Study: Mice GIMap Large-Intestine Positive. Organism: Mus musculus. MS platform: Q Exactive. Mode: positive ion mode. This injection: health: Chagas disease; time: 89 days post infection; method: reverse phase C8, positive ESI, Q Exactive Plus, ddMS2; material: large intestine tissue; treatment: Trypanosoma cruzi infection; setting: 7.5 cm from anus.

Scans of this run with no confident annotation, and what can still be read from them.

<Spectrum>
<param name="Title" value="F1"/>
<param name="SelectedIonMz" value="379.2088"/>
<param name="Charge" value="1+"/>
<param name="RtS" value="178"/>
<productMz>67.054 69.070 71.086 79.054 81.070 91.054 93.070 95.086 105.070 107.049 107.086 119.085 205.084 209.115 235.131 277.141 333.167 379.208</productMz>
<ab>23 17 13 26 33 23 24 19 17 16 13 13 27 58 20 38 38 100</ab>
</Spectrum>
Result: A weak lead: FA 18:3;O4 methyl ester, C19H32O6, [M+Na]+. Confidence 0.54.
Peak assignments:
  379.208 C19H32NaO6+ precursor
  333.167 C17H26NaO5+
  277.141 C14H22NaO4+
  235.131 C12H20NaO3+
  209.115 C10H18NaO3+
  205.084 C10H14NaO3+
  119.085 C9H11+
  107.086 C8H11+
  107.049 C7H7O+
  105.070 C8H9+
  95.086 C7H11+
  93.070 C7H9+
  91.054 C7H7+
  81.070 C6H9+
  79.054 C6H7+
  71.086 C5H11+
  69.070 C5H9+
  67.054 C5H7+

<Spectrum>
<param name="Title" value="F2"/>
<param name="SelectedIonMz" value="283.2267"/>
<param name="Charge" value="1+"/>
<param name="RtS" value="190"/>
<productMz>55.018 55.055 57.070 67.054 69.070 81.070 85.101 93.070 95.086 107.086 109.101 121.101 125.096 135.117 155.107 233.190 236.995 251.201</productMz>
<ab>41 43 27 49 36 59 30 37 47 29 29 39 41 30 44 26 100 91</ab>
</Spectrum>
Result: The ion is C17H31O3+. Confidence 0.98.
Peak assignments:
  251.201 C16H27O2+
  233.190 C16H25O+
  155.107 C9H15O2+
  135.117 C10H15+
  125.096 C8H13O+
  121.101 C9H13+
  109.101 C8H13+
  107.086 C8H11+
  95.086 C7H11+
  93.070 C7H9+
  85.101 C6H13+
  81.070 C6H9+
  69.070 C5H9+
  67.054 C5H7+
  57.070 C4H9+
  55.055 C4H7+
  55.018 C3H3O+

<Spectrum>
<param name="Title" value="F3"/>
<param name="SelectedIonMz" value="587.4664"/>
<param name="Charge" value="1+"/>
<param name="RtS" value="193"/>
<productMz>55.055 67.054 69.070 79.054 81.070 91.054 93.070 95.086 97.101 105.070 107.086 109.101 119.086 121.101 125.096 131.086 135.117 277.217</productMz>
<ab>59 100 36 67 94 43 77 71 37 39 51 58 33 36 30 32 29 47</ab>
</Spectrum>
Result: Ion formula probably C37H63O5+.
Peak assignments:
  277.217 C18H29O2+
  135.117 C10H15+
  131.086 C10H11+
  125.096 C8H13O+
  121.101 C9H13+
  119.086 C9H11+
  109.101 C8H13+
  107.086 C8H11+
  105.070 C8H9+
  97.101 C7H13+
  95.086 C7H11+
  93.070 C7H9+
  91.054 C7H7+
  81.070 C6H9+
  79.054 C6H7+
  69.070 C5H9+
  67.054 C5H7+
  55.055 C4H7+

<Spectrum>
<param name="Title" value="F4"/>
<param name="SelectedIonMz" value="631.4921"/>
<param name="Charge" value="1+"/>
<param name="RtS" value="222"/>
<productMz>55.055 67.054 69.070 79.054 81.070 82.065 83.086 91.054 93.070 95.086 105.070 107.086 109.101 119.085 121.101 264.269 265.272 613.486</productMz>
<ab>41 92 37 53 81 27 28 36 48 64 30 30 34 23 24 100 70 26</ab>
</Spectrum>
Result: Ion formula probably C39H67O6+. This ion alone may not settle the call. Confidence 0.69.
Peak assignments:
  121.101 C9H13+
  119.085 C9H11+
  109.101 C8H13+
  107.086 C8H11+
  105.070 C8H9+
  95.086 C7H11+
  93.070 C7H9+
  91.054 C7H7+
  83.086 C6H11+
  81.070 C6H9+
  79.054 C6H7+
  69.070 C5H9+
  67.054 C5H7+
  55.055 C4H7+

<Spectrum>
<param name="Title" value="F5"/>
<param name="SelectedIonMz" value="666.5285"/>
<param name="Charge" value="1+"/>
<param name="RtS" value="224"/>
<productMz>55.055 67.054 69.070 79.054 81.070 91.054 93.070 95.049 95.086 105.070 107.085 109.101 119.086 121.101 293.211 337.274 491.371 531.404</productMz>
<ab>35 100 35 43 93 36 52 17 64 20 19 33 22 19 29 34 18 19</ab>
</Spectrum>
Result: Ion formula probably C39H72NO7+.
Peak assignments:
  337.274 C21H37O3+
  293.211 C18H29O3+
  121.101 C9H13+
  119.086 C9H11+
  109.101 C8H13+
  107.085 C8H11+
  105.070 C8H9+
  95.086 C7H11+
  95.049 C6H7O+
  93.070 C7H9+
  91.054 C7H7+
  81.070 C6H9+
  79.054 C6H7+
  69.070 C5H9+
  67.054 C5H7+
  55.055 C4H7+

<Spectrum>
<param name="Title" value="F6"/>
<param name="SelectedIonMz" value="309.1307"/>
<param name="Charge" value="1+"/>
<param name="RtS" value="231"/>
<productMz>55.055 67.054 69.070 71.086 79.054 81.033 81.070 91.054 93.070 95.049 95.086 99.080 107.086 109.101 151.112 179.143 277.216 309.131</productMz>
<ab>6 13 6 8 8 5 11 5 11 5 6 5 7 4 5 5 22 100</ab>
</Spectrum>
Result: Ion formula probably C14H22NaO6+. This ion alone may not settle the call. Confidence 0.83.
Peak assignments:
  309.131 C14H22NaO6+ precursor
  179.143 C12H19O+
  151.112 C10H15O+
  109.101 C8H13+
  107.086 C8H11+
  99.080 C6H11O+
  95.086 C7H11+
  95.049 C6H7O+
  93.070 C7H9+
  91.054 C7H7+
  81.070 C6H9+
  81.033 C5H5O+
  79.054 C6H7+
  71.086 C5H11+
  69.070 C5H9+
  67.054 C5H7+
  55.055 C4H7+

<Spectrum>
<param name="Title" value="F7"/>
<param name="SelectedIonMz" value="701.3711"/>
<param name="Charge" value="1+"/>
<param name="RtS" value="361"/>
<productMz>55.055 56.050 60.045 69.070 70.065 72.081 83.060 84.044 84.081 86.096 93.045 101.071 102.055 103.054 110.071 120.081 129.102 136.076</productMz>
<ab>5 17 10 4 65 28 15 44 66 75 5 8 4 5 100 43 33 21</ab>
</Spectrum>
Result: Ranked ion formulas (unconfirmed): C31H53N6O12+, score 0.10. Small ions: 136.076 C8H10NO+, 129.102 C6H13N2O+, 120.081 C8H10N+, 110.071 C5H8N3+, 103.054 C8H7+, 101.071 C4H9N2O+, 86.096 C5H12N+, 84.081 C5H10N+, 84.044 C4H6NO+, 83.060 C4H7N2+, 72.081 C4H10N+, 70.065 C4H8N+, 60.045 C2H6NO+, 56.050 C3H6N+. Commonly read as 136.076 (tyrosine immonium), 120.081 (phenylalanine immonium), 110.071 (histidine immonium), though other structures fit.

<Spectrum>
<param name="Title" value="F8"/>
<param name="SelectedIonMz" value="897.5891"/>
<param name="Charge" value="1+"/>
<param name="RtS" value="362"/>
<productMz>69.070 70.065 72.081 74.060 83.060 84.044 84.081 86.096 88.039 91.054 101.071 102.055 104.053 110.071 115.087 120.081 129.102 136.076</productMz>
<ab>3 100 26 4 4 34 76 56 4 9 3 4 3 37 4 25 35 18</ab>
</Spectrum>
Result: Small ions: 136.076 C8H10NO+, 129.102 C6H13N2O+, 120.081 C8H10N+, 110.071 C5H8N3+, 91.054 C7H7+, 86.096 C5H12N+, 84.081 C5H10N+, 84.044 C4H6NO+, 72.081 C4H10N+, 70.065 C4H8N+. Commonly read as 136.076 (tyrosine immonium), 120.081 (phenylalanine immonium), 110.071 (histidine immonium), though other structures fit.

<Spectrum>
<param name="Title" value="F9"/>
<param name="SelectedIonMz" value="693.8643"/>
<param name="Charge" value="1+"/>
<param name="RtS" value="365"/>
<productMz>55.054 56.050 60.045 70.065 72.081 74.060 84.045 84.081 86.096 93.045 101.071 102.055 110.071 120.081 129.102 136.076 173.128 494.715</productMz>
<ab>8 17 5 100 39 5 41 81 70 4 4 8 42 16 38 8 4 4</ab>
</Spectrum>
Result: Small ions: 136.076 C8H10NO+, 129.102 C6H13N2O+, 120.081 C8H10N+, 110.071 C5H8N3+, 102.055 C4H8NO2+, 86.096 C5H12N+, 84.081 C5H10N+, 84.045 C4H6NO+, 74.060 C3H8NO+, 72.081 C4H10N+, 70.065 C4H8N+, 60.045 C2H6NO+, 56.050 C3H6N+, 55.054 C4H7+. Commonly read as 120.081 (phenylalanine immonium), 110.071 (histidine immonium), 86.096 (leucine or isoleucine immonium), though other structures fit.

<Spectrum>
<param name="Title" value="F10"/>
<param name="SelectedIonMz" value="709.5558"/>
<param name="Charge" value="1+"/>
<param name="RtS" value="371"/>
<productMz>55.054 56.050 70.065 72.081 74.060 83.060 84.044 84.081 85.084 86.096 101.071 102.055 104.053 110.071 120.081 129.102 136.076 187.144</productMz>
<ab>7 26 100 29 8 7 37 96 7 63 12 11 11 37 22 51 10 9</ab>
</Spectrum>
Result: Small ions: 136.076 C8H10NO+, 129.102 C6H13N2O+, 120.081 C8H10N+, 110.071 C5H8N3+, 102.055 C4H8NO2+, 101.071 C4H9N2O+, 86.096 C5H12N+, 84.081 C5H10N+, 84.044 C4H6NO+, 83.060 C4H7N2+, 74.060 C3H8NO+, 72.081 C4H10N+, 70.065 C4H8N+, 56.050 C3H6N+, 55.054 C4H7+. Commonly read as 120.081 (phenylalanine immonium), 110.071 (histidine immonium), 86.096 (leucine or isoleucine immonium), though other structures fit.

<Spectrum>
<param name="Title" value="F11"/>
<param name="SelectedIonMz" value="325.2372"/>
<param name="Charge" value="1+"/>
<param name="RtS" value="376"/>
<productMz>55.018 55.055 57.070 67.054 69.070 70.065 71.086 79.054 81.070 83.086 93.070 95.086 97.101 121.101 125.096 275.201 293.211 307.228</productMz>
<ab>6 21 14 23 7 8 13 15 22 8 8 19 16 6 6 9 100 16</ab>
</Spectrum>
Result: A weak lead: FA 18:3;O2 methyl ester, C19H32O4, [M+H]+. Confidence 0.64.
Peak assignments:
  307.228 C19H31O3+
  293.211 C18H29O3+
  275.201 C18H27O2+
  125.096 C8H13O+
  121.101 C9H13+
  97.101 C7H13+
  95.086 C7H11+
  93.070 C7H9+
  83.086 C6H11+
  81.070 C6H9+
  79.054 C6H7+
  71.086 C5H11+
  69.070 C5H9+
  67.054 C5H7+
  57.070 C4H9+
  55.055 C4H7+
  55.018 C3H3O+
